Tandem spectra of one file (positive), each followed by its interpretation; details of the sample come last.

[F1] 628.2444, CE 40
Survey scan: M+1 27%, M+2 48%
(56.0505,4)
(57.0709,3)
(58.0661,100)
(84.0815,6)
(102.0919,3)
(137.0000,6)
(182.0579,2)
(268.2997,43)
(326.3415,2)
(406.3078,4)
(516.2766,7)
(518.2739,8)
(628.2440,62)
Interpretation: By mass alone: 84.0815 C5H10N+, 58.0661 C3H8N+. No confident formula. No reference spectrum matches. RT 91 s.

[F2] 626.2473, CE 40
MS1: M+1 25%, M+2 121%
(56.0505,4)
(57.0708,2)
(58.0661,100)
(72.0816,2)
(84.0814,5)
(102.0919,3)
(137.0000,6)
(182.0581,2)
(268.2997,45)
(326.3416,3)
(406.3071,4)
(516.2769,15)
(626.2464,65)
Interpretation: By mass alone: 84.0814 C5H10N+, 58.0661 C3H8N+. No confident formula. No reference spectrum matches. RT 91 s.

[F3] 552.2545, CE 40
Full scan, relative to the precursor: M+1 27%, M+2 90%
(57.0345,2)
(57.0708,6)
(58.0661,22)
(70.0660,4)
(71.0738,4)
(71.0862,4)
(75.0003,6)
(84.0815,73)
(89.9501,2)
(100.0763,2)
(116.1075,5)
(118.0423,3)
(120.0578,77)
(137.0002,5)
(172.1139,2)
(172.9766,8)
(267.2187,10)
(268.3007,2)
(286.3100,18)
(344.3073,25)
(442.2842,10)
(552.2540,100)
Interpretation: By mass alone: 84.0815 C5H10N+, 71.0862 C5H11+, 70.0660 C4H8N+, 58.0661 C3H8N+, 57.0708 C4H9+. No confident formula. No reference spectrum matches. RT 93 s.

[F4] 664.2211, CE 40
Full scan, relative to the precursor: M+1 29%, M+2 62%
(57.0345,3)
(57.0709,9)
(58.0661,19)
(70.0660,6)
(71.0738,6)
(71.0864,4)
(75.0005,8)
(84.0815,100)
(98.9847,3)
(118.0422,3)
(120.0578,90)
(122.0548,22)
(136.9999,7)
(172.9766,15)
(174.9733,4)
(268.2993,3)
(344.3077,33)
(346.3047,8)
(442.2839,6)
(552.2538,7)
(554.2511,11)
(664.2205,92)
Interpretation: By mass alone: 84.0815 C5H10N+, 70.0660 C4H8N+, 58.0661 C3H8N+, 57.0709 C4H9+. No confident formula. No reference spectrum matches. RT 96 s.

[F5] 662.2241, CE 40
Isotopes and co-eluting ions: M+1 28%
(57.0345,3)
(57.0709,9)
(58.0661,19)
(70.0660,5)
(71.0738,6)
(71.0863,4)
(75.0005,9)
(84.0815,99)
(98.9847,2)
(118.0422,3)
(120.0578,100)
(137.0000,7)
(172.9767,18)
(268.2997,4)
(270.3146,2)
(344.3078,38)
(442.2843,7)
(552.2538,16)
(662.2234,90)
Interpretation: By mass alone: 84.0815 C5H10N+, 70.0660 C4H8N+, 58.0661 C3H8N+, 57.0709 C4H9+. No confident formula. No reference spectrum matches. RT 96 s.

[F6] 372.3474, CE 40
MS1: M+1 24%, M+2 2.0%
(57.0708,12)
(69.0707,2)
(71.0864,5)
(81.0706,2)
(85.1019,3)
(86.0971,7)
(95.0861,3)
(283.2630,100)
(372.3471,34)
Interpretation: Ion formula C22H46NO3+; adduct and structure open. RT 96 s.

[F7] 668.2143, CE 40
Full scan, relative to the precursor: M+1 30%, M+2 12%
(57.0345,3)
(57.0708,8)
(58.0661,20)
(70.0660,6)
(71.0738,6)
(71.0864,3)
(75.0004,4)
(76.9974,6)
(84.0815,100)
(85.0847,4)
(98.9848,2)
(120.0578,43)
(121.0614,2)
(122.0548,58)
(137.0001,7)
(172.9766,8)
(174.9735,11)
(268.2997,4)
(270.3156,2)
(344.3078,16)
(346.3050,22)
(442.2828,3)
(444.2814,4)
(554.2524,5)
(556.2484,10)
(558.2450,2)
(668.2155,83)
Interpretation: By mass alone: 84.0815 C5H10N+, 70.0660 C4H8N+, 58.0661 C3H8N+, 57.0708 C4H9+. No confident formula. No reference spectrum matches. RT 96 s.

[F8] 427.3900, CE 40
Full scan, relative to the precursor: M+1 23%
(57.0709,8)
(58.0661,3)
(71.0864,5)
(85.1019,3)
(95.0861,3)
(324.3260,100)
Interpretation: Ion formula C25H51N2O3+; adduct and structure open. RT 100 s.

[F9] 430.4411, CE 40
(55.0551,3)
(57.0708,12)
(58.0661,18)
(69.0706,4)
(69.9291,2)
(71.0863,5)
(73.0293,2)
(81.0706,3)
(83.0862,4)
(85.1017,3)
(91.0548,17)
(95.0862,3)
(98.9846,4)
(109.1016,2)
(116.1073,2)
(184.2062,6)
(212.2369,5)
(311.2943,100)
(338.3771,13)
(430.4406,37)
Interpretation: By mass alone: 91.0548 C7H7+, 71.0863 C5H11+, 58.0661 C3H8N+, 57.0708 C4H9+. No confident formula. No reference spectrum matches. The spectrum may be mixed. RT 108 s.

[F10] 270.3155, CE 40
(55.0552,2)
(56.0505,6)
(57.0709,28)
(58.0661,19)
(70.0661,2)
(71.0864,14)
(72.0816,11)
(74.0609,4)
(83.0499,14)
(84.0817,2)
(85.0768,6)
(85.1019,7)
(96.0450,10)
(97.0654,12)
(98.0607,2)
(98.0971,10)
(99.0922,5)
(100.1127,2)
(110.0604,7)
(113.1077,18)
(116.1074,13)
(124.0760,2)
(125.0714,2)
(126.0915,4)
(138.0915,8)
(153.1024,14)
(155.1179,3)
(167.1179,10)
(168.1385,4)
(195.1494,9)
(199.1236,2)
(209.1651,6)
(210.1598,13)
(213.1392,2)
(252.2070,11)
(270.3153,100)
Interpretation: Ion formula probably C18H40N+. The spectrum may be mixed. RT 111 s.

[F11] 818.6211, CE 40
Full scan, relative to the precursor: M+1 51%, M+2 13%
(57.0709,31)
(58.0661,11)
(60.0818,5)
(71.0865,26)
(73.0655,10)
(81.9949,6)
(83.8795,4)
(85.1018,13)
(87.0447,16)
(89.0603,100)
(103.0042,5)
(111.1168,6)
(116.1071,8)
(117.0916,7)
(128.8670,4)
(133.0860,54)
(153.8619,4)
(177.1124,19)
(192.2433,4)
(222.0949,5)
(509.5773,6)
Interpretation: Tentatively CCCCCCCCCCCCCCCOCCOCCOCCOCCOCCOCCOCCOCCOCCOCCOCCOCCOCCO or a related isomer (C41H84O14, [M+NH4]+). RT 112 s.
Candidates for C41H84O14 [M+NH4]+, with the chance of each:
- CCCCCCCCCCCCCCCOCCOCCOCCOCCOCCOCCOCCOCCOCCOCCOCCOCCOCCO, p=0.50
- other, p=0.50
Fragment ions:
- m/z 57.0709 C4H9+
- m/z 71.0865 C5H11+
- m/z 73.0655 C4H9O+
- m/z 85.1018 C6H13+
- m/z 87.0447 C4H7O2+
- m/z 89.0603 C4H9O2+
- m/z 111.1168 C8H15+
- m/z 117.0916 C6H13O2+
- m/z 133.0860 C6H13O3+
- m/z 177.1124 C8H17O4+

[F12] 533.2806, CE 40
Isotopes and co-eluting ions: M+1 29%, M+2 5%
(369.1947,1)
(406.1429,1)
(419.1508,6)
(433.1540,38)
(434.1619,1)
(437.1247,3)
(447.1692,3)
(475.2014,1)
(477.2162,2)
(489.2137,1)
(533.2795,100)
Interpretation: Ion formula probably C35H37N2O3+. The call may need more than this one scan. RT 114 s.

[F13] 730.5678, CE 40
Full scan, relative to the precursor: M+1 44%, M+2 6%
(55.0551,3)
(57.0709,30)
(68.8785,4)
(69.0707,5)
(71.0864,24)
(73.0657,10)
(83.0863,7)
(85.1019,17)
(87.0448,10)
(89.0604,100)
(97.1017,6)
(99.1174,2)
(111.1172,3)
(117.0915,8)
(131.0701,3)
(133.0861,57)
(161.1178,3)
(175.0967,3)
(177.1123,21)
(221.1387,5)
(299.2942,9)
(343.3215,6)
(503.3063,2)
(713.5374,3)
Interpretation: Ion formula probably C37H80NO12+. RT 115 s.
Candidates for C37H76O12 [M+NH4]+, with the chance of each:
- CCCCCCCCCCCCCCCOCCOCCOCCOCCOCCOCCOCCOCCOCCOCCOCCO, p=0.50
- other, p=0.50
Fragment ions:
- m/z 57.0709 C4H9+
- m/z 69.0707 C5H9+
- m/z 71.0864 C5H11+
- m/z 73.0657 C4H9O+
- m/z 83.0863 C6H11+
- m/z 85.1019 C6H13+
- m/z 87.0448 C4H7O2+
- m/z 89.0604 C4H9O2+
- m/z 97.1017 C7H13+
- m/z 117.0915 C6H13O2+
- m/z 133.0861 C6H13O3+
- m/z 177.1123 C8H17O4+
- m/z 221.1387 C10H21O5+
- m/z 343.3215 C21H43O3+

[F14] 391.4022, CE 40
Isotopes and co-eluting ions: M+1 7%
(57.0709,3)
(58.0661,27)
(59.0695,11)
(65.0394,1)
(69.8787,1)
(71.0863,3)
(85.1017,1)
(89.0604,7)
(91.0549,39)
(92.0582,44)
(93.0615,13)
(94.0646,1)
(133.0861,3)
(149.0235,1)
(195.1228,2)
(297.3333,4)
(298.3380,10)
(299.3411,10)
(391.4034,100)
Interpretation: By mass alone: 91.0549 C7H7+, 89.0604 C4H9O2+, 71.0863 C5H11+, 58.0661 C3H8N+, 57.0709 C4H9+. No confident formula. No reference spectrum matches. RT 115 s.

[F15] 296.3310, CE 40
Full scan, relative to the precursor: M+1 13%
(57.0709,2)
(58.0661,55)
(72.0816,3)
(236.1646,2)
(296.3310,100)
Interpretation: Ion formula probably C20H42N+. RT 116 s.
Candidates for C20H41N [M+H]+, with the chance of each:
- N,N-dimethyloctadec-9-en-1-amine, CCCCCCCCC=CCCCCCCCCN(C)C, p=0.16
- other, p=0.84
Fragment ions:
- m/z 58.0661 C3H8N+
- m/z 72.0816 C4H10N+
- m/z 296.3310 C20H42N+ precursor

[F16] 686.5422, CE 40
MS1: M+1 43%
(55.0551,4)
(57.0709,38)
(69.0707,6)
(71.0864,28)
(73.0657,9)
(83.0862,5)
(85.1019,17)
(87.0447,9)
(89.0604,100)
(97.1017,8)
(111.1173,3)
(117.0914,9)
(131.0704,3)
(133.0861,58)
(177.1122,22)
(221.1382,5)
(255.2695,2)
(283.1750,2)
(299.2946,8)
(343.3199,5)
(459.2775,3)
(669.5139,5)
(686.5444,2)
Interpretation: Tentatively CCCCCCCCCCCCCCCOCCOCCOCCOCCOCCOCCOCCOCCOCCOCCO or a related isomer (C35H72O11, [M+NH4]+). RT 117 s.
Candidates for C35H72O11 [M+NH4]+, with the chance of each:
- CCCCCCCCCCCCCCCOCCOCCOCCOCCOCCOCCOCCOCCOCCOCCO, p=0.40
- other, p=0.60
Fragment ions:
- m/z 57.0709 C4H9+
- m/z 69.0707 C5H9+
- m/z 71.0864 C5H11+
- m/z 73.0657 C4H9O+
- m/z 83.0862 C6H11+
- m/z 85.1019 C6H13+
- m/z 87.0447 C4H7O2+
- m/z 89.0604 C4H9O2+
- m/z 97.1017 C7H13+
- m/z 117.0914 C6H13O2+
- m/z 133.0861 C6H13O3+
- m/z 177.1122 C8H17O4+
- m/z 299.2946 C19H39O2+
- m/z 686.5444 C35H76NO11+ precursor

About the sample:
Source: Mus musculus
MS platform: Thermo Q Exactive Plus Orbitrap
Method: positive ion mode, reversed phase C18
Genotype: Fgf21 floxed control (wild type)
Material: heart
Time: 8 weeks post-surgery
Treatment: sham surgery (control)
Dataset: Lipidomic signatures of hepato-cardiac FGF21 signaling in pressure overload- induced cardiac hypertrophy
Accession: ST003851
